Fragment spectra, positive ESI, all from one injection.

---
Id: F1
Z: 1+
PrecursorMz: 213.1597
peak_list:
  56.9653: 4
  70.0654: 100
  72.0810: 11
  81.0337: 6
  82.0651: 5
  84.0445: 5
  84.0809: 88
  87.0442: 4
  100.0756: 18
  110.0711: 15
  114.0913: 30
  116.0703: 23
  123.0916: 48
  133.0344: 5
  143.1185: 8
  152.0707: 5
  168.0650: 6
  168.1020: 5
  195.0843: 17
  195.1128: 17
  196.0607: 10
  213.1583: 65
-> Fragment formulas: 123.0916 C7H11N2+, 84.0809 C5H10N+, 70.0654 C4H8N+. Ion formula probably C11H21N2O2+. It comes off at 0.4 min.

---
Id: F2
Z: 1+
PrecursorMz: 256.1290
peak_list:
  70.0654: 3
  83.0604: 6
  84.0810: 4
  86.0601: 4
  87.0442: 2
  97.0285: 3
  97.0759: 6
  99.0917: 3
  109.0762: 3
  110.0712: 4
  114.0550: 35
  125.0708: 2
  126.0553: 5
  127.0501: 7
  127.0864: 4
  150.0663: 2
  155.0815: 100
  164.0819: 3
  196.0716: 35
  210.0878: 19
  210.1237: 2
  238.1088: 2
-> Mass differences fit C2H6O to 210.0878. The ion is C11H18N3O4+. Likely class: Carboxylic acids and derivatives. This scan alone may not settle the call. It comes off at 0.4 min.

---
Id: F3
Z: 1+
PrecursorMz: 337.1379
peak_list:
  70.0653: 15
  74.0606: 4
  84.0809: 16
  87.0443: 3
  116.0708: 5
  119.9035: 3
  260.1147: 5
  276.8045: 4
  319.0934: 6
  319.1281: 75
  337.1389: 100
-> Mass differences fit H2O to 319.1281. Candidate ion formulas, none certain: C16H21N2O6+, score 0.69. The first would be C16H20N2O6 as [M+H]+. Assuming C16H21N2O6+: fragment formulas: 319.1281 C16H19N2O5+, 84.0809 C5H10N+, 70.0653 C4H8N+. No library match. It comes off at 0.4 min.

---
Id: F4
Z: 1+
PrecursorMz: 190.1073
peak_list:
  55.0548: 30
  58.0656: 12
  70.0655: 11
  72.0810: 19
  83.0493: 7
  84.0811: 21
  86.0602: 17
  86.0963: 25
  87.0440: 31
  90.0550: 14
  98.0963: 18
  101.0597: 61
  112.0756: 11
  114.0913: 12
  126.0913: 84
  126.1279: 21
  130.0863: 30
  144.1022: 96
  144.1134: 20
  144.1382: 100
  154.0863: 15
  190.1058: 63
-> Mass differences fit 2 H2O to 154.0863, CH2O2 to 144.1022, C2H4O2 to 130.0863, CH2O2 + H2O to 126.0913. Fragments with one fitting formula: 144.1022 C7H14NO2+, 130.0863 C6H12NO2+, 126.0913 C7H12NO+, 101.0597 C5H9O2+, 87.0440 C4H7O2+. No formula scored well. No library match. It comes off at 0.4 min.

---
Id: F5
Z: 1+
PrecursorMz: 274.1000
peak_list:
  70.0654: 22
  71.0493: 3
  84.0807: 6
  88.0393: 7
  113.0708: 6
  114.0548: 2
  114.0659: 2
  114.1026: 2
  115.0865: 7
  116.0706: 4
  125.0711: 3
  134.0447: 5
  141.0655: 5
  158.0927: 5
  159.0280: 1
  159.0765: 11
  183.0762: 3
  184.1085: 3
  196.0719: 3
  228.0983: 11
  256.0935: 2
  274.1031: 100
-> Fragments with one fitting formula: 159.0765 C6H11N2O3+, 115.0865 C5H11N2O+, 113.0708 C5H9N2O+, 88.0393 C3H6NO2+, 70.0654 C4H8N+. No formula scored well. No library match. It comes off at 0.4 min.

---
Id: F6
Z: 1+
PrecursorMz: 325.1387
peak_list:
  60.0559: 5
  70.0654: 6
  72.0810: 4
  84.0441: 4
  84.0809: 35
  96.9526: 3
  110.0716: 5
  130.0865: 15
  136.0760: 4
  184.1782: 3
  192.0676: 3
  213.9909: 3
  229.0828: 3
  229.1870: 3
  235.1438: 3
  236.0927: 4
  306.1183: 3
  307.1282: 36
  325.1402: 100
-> Mass differences fit H2O to 307.1282. Ion formula probably C15H21N2O6+. This scan alone may not settle the call. It comes off at 0.4 min.

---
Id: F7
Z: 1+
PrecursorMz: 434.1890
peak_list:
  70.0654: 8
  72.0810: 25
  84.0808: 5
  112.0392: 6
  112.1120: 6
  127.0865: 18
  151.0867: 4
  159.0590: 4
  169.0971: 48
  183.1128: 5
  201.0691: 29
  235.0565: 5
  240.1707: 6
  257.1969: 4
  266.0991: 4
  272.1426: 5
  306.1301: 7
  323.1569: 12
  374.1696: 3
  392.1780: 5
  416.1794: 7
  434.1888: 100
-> Mass differences fit H2O to 416.1794, C2H2O to 392.1780. Fragment formulas: 169.0971 C8H13N2O2+, 72.0810 C4H10N+. C17H32N5O4S2+; most likely C17H31N5O4S2 as [M+H]+. No structure assigned. Likely class: Carboxylic acids and derivatives. It comes off at 0.4 min.

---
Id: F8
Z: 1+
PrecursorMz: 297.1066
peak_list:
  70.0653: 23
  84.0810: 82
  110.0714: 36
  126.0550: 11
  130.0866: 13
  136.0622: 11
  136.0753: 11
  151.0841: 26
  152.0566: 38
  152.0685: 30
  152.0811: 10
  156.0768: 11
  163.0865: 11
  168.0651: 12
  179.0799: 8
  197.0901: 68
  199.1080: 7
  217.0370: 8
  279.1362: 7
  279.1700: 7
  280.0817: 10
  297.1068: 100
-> Mass differences fit C5H7NO3 to 168.0651. C11H18N2NaO6+; most likely C11H18N2O6 as [M+Na]+. No structure assigned. This scan alone may not settle the call. It comes off at 0.4 min.
Possible structures for C11H18N2O6 [M+Na]+ (probability): CC(=O)NCCCC(NC(=O)CCC(=O)O)C(=O)O (in silico): 10%; other: 90%

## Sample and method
Organism or sample type: Mus musculus
MS platform: Q Exactive
Preparation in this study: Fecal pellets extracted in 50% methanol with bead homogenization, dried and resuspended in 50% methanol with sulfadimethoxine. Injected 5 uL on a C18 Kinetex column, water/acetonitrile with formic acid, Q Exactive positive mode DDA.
Social defeat: SHC
Time: day -1
Latitude and longitude as deposited: 40.10 N, 107.25 W
Material: feces
Treatment: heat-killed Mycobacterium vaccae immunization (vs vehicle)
Setting: normal light:dark cycle
Strain: C57BL/6N
Method: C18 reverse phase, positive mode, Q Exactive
Dataset: ONR Primary - Stool
Tags: GNPS, stool, sleep, metabolomics
